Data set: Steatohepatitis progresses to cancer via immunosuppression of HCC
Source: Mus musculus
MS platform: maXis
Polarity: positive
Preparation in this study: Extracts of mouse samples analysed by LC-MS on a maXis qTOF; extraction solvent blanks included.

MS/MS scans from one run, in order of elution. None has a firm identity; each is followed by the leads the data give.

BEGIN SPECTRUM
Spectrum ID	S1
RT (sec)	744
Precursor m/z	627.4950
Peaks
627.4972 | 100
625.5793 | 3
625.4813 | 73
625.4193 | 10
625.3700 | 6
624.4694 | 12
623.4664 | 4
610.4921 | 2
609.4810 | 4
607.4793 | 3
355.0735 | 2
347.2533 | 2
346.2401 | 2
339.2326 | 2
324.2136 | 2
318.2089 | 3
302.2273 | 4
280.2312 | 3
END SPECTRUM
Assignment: Best ion formula, uncertain: C40H67O5+.

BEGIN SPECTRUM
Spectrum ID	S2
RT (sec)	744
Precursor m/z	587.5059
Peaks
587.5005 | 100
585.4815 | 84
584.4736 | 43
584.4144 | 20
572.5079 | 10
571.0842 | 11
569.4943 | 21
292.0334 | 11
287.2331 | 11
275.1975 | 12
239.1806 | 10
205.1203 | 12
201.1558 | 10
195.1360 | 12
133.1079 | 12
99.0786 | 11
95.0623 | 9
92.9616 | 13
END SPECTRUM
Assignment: Composition C38H67O4+; not identified further. A better scan would help confirm this.

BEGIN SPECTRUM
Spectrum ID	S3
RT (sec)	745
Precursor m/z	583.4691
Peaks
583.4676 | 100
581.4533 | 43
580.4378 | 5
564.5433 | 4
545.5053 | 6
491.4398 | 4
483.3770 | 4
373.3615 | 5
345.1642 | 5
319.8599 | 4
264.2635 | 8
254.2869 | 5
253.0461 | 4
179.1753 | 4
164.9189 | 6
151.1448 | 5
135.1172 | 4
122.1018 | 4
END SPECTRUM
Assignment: Best ion formula, uncertain: C38H63O4+.

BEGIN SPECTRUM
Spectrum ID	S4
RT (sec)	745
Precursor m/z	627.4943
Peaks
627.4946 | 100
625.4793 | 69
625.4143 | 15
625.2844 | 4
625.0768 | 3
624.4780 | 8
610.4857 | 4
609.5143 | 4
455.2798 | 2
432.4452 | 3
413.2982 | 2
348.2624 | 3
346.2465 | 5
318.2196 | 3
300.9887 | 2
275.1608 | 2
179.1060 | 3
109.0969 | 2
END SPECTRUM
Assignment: Best ion formula, uncertain: C38H68NaO5+. This ion alone may not settle the call.

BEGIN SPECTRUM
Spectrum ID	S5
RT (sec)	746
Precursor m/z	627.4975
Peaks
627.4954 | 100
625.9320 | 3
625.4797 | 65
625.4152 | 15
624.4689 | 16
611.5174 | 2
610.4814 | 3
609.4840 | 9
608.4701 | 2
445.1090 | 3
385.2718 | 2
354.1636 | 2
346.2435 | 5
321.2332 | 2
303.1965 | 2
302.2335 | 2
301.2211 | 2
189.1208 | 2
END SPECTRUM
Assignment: Best ion formula, uncertain: C38H68NaO5+. This ion alone may not settle the call.

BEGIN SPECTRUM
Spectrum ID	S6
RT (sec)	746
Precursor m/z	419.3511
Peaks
419.3511 | 64 [C27H47O3+ (precursor)]
417.1295 | 2
277.1433 | 4
243.2675 | 4
183.0344 | 3
167.0670 | 2
164.1512 | 3
154.0589 | 8
153.0540 | 100 [C8H9O3+]
141.0571 | 5
140.9475 | 2
105.0711 | 3
END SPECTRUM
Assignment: Best ion formula, uncertain: C27H47O3+. A better scan would help confirm this.

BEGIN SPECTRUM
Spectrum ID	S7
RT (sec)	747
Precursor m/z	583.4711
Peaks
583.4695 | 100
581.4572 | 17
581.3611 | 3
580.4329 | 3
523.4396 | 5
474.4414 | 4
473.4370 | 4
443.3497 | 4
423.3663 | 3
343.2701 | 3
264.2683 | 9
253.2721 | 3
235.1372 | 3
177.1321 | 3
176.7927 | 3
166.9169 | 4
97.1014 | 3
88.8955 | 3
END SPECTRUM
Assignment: By mass alone: 97.1014 C7H13+. No formula scored well. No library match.

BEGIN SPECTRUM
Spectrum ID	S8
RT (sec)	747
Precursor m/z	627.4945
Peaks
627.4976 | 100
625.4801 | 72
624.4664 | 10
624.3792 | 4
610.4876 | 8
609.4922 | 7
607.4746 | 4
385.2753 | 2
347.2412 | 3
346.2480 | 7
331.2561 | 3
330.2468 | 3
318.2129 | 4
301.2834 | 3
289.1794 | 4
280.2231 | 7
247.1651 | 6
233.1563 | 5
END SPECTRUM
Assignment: Best ion formula, uncertain: C38H68NaO5+. This ion alone may not settle the call.

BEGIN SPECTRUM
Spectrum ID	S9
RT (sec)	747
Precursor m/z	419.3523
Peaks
419.3514 | 100 [C27H47O3+ (precursor)]
393.0565 | 6
297.1579 | 6
293.2088 | 4 [C18H29O3+]
242.8483 | 5
205.1938 | 4 [C15H25+]
196.9991 | 6
173.0288 | 5
160.0067 | 4
154.0547 | 10
153.1529 | 4
153.0551 | 67 [C8H9O3+]
149.0219 | 4
144.0046 | 4
143.0655 | 8
141.0467 | 4
125.0605 | 8 [C7H9O2+]
116.0576 | 4
END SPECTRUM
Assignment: Best ion formula, uncertain: C27H47O3+. A better scan would help confirm this.

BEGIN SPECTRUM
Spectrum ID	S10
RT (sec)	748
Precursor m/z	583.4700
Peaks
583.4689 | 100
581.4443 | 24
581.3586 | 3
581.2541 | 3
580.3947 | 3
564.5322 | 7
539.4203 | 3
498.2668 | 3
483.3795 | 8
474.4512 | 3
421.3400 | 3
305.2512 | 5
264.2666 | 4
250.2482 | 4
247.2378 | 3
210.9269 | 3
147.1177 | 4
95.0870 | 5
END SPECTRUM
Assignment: No formula scored well. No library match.

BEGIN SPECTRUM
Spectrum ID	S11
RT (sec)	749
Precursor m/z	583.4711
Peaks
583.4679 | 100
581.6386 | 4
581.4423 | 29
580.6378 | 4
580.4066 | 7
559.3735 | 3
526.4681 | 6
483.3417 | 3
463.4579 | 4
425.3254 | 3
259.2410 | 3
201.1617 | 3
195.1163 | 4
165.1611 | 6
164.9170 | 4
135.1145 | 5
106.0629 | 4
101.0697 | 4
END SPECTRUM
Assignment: By mass alone: 101.0697 C4H9N2O+. No formula scored well. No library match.

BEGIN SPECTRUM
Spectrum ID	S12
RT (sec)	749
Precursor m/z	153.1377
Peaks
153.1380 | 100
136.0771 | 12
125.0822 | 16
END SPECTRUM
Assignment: Best ion formula, uncertain: C9H17N2+. A better scan would help confirm this.

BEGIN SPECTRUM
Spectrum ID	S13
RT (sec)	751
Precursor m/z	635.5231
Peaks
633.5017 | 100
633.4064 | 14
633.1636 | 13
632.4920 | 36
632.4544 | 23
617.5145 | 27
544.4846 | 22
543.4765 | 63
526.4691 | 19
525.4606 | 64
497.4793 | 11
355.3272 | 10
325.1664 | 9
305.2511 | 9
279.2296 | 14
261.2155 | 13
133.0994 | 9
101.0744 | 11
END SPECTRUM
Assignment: Composition C39H71O6+; not identified further. A better scan would help confirm this.

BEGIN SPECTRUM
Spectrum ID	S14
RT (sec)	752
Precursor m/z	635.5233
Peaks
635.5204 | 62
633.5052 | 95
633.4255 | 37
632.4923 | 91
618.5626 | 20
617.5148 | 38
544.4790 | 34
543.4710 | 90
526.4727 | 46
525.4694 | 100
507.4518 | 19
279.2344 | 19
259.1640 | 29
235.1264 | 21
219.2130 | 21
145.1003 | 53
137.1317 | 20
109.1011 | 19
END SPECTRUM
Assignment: Best ion formula, uncertain: C39H71O6+.

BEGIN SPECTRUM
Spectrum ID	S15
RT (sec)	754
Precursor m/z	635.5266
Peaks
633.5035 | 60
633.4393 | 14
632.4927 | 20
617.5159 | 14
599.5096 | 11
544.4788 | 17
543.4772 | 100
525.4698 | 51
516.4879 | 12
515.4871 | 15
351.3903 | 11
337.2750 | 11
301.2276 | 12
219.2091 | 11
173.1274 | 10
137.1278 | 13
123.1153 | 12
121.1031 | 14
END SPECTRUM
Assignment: Composition C39H71O6+; not identified further. A better scan would help confirm this.

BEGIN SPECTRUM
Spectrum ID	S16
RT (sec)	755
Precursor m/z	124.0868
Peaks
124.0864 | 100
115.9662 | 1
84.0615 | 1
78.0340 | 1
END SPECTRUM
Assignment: Composition C6H10N3+; not identified further. A better scan would help confirm this.

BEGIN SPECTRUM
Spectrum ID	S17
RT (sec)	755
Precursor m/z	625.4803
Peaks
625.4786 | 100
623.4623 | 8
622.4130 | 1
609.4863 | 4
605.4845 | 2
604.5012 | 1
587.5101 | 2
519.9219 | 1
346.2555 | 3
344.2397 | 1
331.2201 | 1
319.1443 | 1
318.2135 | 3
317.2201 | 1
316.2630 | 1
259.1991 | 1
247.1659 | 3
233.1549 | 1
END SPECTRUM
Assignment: Best ion formula, uncertain: C40H65O5+. A better scan would help confirm this.

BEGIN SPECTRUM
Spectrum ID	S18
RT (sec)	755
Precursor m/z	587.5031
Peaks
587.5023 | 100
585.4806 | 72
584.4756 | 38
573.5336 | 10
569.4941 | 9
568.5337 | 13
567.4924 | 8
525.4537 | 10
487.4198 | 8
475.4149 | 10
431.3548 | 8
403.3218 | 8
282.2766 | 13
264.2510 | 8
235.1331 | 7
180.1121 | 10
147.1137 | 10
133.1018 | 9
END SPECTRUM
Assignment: Best ion formula, uncertain: C38H67O4+.

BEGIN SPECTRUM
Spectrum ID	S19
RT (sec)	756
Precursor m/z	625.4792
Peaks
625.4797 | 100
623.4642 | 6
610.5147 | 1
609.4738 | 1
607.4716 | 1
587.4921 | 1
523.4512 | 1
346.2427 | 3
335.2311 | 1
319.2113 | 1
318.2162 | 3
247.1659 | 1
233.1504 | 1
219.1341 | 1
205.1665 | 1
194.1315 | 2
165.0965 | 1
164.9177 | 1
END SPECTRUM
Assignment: Best ion formula, uncertain: C40H65O5+. A better scan would help confirm this.

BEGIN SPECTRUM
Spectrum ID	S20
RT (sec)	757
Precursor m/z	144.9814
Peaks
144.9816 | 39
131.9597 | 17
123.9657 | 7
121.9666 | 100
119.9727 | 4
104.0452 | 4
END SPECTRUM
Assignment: Likely inorganic or metal-containing ion.

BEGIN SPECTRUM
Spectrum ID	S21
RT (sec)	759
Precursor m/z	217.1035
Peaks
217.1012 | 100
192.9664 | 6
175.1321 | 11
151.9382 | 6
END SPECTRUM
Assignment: Likely inorganic or metal-containing ion. A better scan would help confirm this.

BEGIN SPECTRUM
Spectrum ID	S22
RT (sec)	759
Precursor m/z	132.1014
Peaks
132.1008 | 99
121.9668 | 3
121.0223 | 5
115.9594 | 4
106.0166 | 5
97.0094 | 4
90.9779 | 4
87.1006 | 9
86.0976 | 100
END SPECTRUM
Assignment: Composition C6H14NO2+; not identified further. A better scan would help confirm this.

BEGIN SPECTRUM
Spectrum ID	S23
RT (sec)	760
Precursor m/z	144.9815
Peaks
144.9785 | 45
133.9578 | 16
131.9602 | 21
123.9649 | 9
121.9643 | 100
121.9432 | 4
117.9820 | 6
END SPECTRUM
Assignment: Likely inorganic or metal-containing ion.

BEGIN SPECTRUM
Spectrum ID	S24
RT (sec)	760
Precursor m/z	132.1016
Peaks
132.1017 | 100 [C6H14NO2+ (precursor)]
122.9764 | 5
121.9630 | 4
120.0223 | 4
116.9746 | 3
111.0188 | 4
106.0162 | 3
100.0165 | 4
97.0079 | 3
88.0056 | 3
87.1013 | 5
86.0971 | 97 [C5H12N+ loss of CH2O2]
82.9374 | 4
END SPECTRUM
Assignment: C6H14NO2+; most likely C6H13NO2 as [M+H]+. No structure assigned. A better scan would help confirm this.
Candidates for C6H13NO2 [M+H]+, with the chance of each: Isoleucine, CCC(C)C(N)C(=O)O (25%); Leucine, CC(C)CC(N)C(=O)O (6%); Norleucine, CCCCC(N)C(=O)O (3%); something else (66%)

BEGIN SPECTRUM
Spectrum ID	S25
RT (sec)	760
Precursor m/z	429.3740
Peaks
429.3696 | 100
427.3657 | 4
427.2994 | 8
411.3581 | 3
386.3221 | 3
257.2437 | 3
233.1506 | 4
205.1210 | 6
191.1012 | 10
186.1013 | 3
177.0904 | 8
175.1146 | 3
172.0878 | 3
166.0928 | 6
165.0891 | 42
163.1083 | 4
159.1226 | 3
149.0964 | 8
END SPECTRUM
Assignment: Composition C29H49O2+; not identified further. A better scan would help confirm this.
